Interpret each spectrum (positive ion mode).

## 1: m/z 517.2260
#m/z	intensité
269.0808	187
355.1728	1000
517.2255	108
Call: Tentative composition C22H38NaO12+. tR 520 s.

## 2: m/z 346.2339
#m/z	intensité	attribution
84.0440	37
86.0960	269	C5H12N+
101.0706	217	C4H9N2O+
126.0907	28
126.1271	36
142.1222	106	C8H16NO+
143.1175	117	C7H15N2O+
187.1440	1000	C9H19N2O2+ (loss of C7H13NO3)
241.0534	22
262.0162	23
Call: Tentatively Thr-Leu-Ile, CCC(C)C(NC(=O)C(CC(C)C)NC(=O)C(N)C(C)O)C(=O)O or a related isomer (C16H31N3O5, [M+H]+). Likely class: Polypeptides. (p = 0.51). tR 522 s.
Possible structures for C16H31N3O5 [M+H]+ (probability): Thr-Ile-Leu, CCC(C)C(NC(=O)C(N)C(C)O)C(=O)NC(CC(C)C)C(=O)O (0.10); Thr-Ile-Ile, CCC(C)C(NC(=O)C(NC(=O)C(N)C(C)O)C(C)CC)C(=O)O (0.08); Thr-Leu-Ile, CCC(C)C(NC(=O)C(CC(C)C)NC(=O)C(N)C(C)O)C(=O)O (0.05); Thr-Leu-Leu, CC(C)CC(NC(=O)C(CC(C)C)NC(=O)C(N)C(C)O)C(=O)O (0.04); something else (0.73)

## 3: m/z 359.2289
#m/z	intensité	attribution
86.0960	1000	C5H12N+
87.0551	99	C3H7N2O+
132.1013	156	C6H14NO2+
138.0909	134	C8H12NO+
141.1018	274	C7H13N2O+
155.1175	659	C8H15N2O+
166.0862	164	C9H12NO2+ (loss of C7H19N3O3)
171.1127	62	C8H15N2O2+ (loss of C8H16N2O3)
183.1125	609	C9H15N2O2+ (loss of C7H16N2O3)
200.1392	811	C9H18N3O2+ (loss of C7H13NO3)
Call: Tentatively Asn-Ile-Leu, CCC(C)C(NC(=O)C(N)CC(N)=O)C(=O)NC(CC(C)C)C(=O)O or a related isomer (C16H30N4O5, [M+H]+). Likely class: Polypeptides. (p = 0.51). tR 523 s.

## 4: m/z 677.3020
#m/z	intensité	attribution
85.0280	206	C4H5O2+
103.0385	167	C4H7O3+
109.0279	233	C6H5O2+
127.0386	1000	C6H7O3+
145.0490	220	C6H9O4+
149.0958	330	C10H13O+
163.1476	154	C12H19+
187.0599	150	C8H11O5+
191.1425	402	C13H19O+
209.1532	324	C13H21O2+
Call: Likely formula C31H48O16 ([M+H]+, ion C31H49O16+). (p = 0.80). tR 523 s.

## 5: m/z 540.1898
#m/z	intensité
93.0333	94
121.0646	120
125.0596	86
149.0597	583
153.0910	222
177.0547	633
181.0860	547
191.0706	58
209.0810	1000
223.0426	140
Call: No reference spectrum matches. Formula: undetermined. Small ions: 125.0596 C7H9O2+, 121.0646 C8H9O+, 93.0333 C6H5O+. tR 524 s.

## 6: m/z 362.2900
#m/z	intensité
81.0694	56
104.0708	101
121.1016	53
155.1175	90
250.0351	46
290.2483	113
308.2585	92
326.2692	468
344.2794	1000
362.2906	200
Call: Likely formula C19H39NO5 ([M+H]+, ion C19H40NO5+). tR 524 s.

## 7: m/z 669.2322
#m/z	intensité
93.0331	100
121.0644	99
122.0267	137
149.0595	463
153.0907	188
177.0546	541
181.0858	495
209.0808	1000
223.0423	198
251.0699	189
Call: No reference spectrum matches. Formula: undetermined. Small ions: 153.0907 C9H13O2+, 121.0644 C8H9O+, 93.0331 C6H5O+. tR 527 s.

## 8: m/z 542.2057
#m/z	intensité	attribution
133.0651	60	C9H9O+
149.0599	68	C9H9O2+
151.0751	51	C9H11O2+
167.0703	87	C9H11O3+
177.0545	118	C10H9O3+
181.0860	98	C10H13O3+
193.0858	884	C11H13O3+
209.0804	162	C11H13O4+
211.0964	1000	C11H15O4+
223.0421	102	C11H11O3S+
Call: Tentative composition C25H36NO10S+. (p = 0.81). tR 529 s.

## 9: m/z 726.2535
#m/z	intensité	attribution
149.0592	665	C9H9O2+
153.0905	219	C9H13O2+
162.0216	397	C5H8NO3S+
177.0543	688	C10H9O3+
179.0481	711
181.0855	691	C10H13O3+
209.0805	1000	C11H13O4+
223.0416	358	C11H11O3S+
233.0586	274
308.0915	136
Call: Tentative composition C32H44N3O14S+. Likely class: Carboxylic acids and derivatives. (p = 0.84). tR 529 s.
Possible structures for C32H43N3O14S [M+H]+ (probability): COc1cc(C(SCC(NC(=O)CCC(N)C(=O)O)C(=O)NCC(=O)O)C(CO)Oc2c(OC)cc(C=CCO)cc2OC)cc(OC)c1O (in silico) (0.12); something else (0.88)

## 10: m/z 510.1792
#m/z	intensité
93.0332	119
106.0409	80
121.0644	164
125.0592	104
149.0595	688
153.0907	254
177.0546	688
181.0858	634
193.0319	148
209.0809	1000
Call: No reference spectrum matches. Formula candidates: C18H33NNaO14+, score 0.36. Small ions: 153.0907 C9H13O2+, 125.0592 C7H9O2+, 121.0644 C8H9O+, 93.0332 C6H5O+. tR 529 s.

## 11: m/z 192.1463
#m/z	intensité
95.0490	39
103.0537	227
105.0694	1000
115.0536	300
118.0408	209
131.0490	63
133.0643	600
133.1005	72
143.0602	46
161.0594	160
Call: Tentative composition C13H19O+. What was isolated is the M+1 isotope of that ion. (p = 0.85). tR 530 s.

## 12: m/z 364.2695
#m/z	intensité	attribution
84.0445	633	C4H6NO+
86.0601	297	C4H8NO+
95.0856	516	C7H11+
109.1014	565	C8H13+
121.1013	404	C9H13+
135.1171	399	C10H15+
264.2335	474
274.2180	721
292.2285	1000
310.2391	364
Call: Likely formula C18H37NO6 ([M+H]+, ion C18H38NO6+). (p = 0.98). tR 531 s.
Possible structures for C18H37NO6 [M+H]+ (probability): OCCCC(O)CCCCCCCCC(O)C1NC(CO)C(O)C1O (0.23); OCCCCC(O)CCCCCCCC(O)C1NC(CO)C(O)C1O (in silico) (0.06); OCCCC(O)C(O)CCCCCCCCC1NC(CO)C(O)C1O (0.04); something else (0.67)

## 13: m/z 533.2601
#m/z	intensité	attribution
103.0385	218	C4H7O3+
127.0386	250	C6H7O3+
133.1007	1000	C10H13+
137.0957	458	C9H13O+
149.0957	492	C10H13O+
149.1319	307	C11H17+
163.1476	255	C12H19+
173.1322	332	C13H17+
191.1426	882	C13H19O+
209.1534	424	C13H21O2+
Call: Tentatively CC1=CC(=O)CC(C)(C)C1C=CC(C)OC1OC(CO)C(O)C(O)C1OC1OC(CO)C(O)C(O)C1O or a related isomer (C25H40O12, [M+H]+). Likely class: Fatty Acyls. (p = 0.50). tR 532 s.
Possible structures for C25H40O12 [M+H]+ (probability): CC1=CC(=O)CC(C)(C)C1C=CC(C)OC1OC(CO)C(O)C(O)C1OC1OC(CO)C(O)C(O)C1O (0.12); CC1=CC(=O)CC(C)(C)C1C=CC(C)OC1OC(COC2OC(CO)C(O)C(O)C2O)C(O)C(O)C1O (0.11); something else (0.77)

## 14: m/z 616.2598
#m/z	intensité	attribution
121.0640	123	C8H9O+
149.0593	604	C9H9O2+
153.0905	223	C9H13O2+
161.0594	202	C10H9O2+
167.0694	106	C9H11O3+
177.0542	592	C10H9O3+
181.0857	688	C10H13O3+
191.0688	75	C11H11O3+
193.0855	299	C11H13O3+
209.0804	1000	C11H13O4+
Call: Tentatively COc1cc(C=CCO)cc(OC)c1OC(CO)C(O)c1cc(OC)c(OC2OC(CO)C(O)C(O)C2O)c(OC)c1 or a related isomer (C28H38O14, [M+NH4]+). Likely class: Lignan glycosides. (p = 0.52). tR 533 s.
Possible structures for C28H38O14 [M+NH4]+ (probability): COc1cc(C=CCO)cc(OC)c1OC(CO)C(O)c1cc(OC)c(OC2OC(CO)C(O)C(O)C2O)c(OC)c1 (0.11); COc1cc(C(O)C(COC2OC(CO)C(O)C(O)C2O)Oc2c(OC)cc(C=CCO)cc2OC)cc(OC)c1O (0.09); COc1cc(C(O)C(CO)Oc2c(OC)cc(C=CCOC3OC(CO)C(O)C(O)C3O)cc2OC)cc(OC)c1O (0.04); COc1cc(C(O)C(COC2C(O)OC(CO)C(O)C2O)Oc2c(OC)cc(C=CCO)cc2OC)cc(OC)c1O (0.03); something else (0.73)

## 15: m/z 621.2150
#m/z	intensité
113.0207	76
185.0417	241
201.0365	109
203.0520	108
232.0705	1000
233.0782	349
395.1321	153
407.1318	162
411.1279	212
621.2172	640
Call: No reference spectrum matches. Formula candidates: C28H38NaO14+, score 0.60. If right, neutral C28H38O14, [M+Na]+. Under C28H38NaO14+: peaks explained: 411.1279 C19H23O10+, 407.1318 C20H23O9+, 395.1321 C19H23O9+, 233.0782 C11H14NaO4+, 203.0520 C6H12NaO6+, 201.0365 C6H10NaO6+, 185.0417 C6H10NaO5+, 113.0207 C3H6NaO3+. tR 533 s.

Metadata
Organism: Sorghum bicolor
Instrument: Orbitrap Fusion
This injection: method: HSS T3 reversed-phase LC, positive ESI, Orbitrap Fusion; strain: accession PI56; material: root
Study: Sorghum Root Metabolomics
